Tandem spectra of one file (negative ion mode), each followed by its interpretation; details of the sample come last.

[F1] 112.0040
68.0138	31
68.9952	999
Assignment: Ion C4H2NO3-, likely [M-H]- of C4H3NO3; structure open. Some main peaks are unassigned, so the spectrum may be mixed. The spectrum may be mixed. It comes off at 7 s. CE 40.

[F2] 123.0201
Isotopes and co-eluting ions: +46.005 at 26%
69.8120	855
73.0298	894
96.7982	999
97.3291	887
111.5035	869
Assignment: Composition C5H3N2O2-; not identified further. This scan alone may not settle the call. Some main peaks are unassigned, so the spectrum may be mixed. It comes off at 7 s. CE 40.

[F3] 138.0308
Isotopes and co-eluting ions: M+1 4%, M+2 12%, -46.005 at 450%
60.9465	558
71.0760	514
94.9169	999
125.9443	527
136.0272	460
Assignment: Composition C5H4N3O2-; not identified further. Another ion of the same compound would help confirm this. Some main peaks are unassigned, so the spectrum may be mixed. It comes off at 10 s. CE 40.

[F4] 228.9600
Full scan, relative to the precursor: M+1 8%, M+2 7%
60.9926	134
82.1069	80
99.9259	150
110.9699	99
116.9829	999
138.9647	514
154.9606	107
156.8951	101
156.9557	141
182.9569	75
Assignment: Reads as inorganic or metal-containing ion. It comes off at 10 s. CE 40.

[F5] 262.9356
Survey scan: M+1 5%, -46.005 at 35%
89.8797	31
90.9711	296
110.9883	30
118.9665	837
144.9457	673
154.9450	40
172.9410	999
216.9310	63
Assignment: Reads as inorganic or metal-containing ion. It comes off at 12 s. CE 40.

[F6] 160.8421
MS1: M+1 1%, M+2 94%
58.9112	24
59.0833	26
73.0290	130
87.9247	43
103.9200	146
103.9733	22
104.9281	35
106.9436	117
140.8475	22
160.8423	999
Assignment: Reads as inorganic or metal-containing ion. It comes off at 13 s. CE 40.

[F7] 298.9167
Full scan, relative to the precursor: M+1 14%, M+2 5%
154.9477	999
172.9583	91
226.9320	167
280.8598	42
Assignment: Reads as inorganic or metal-containing ion. It comes off at 14 s. CE 40.

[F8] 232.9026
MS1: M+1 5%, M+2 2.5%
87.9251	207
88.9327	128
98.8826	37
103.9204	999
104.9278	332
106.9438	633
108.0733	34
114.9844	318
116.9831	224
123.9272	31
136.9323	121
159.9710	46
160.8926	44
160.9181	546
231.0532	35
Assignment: Reads as inorganic or metal-containing ion. It comes off at 14 s. CE 40.

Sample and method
Organism: Canis lupus familiaris
Mass spectrometer: Thermo Q Exactive Orbitrap
Sample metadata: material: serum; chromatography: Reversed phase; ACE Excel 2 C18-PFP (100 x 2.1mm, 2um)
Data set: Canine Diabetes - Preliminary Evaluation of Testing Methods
